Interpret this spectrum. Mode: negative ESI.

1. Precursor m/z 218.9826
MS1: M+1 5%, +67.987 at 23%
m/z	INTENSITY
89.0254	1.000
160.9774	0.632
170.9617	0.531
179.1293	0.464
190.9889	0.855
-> Likely inorganic or metal-containing ion. This scan alone may not settle the call. Confidence 0.78. RT = 20.7 min Energy setting: 53.

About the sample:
Organism or sample type: Rattus norvegicus
Acquired on: Thermo Q Exactive Orbitrap
Run details: treatment: fluoxetine; time: 3 weeks treatment; dose: 15 mg/kg/day; health: chronic social isolation (depression model); material: serum; chromatography: HILIC; SeQuant ZIC-HILIC (150 x 2.1mm,5um)
Data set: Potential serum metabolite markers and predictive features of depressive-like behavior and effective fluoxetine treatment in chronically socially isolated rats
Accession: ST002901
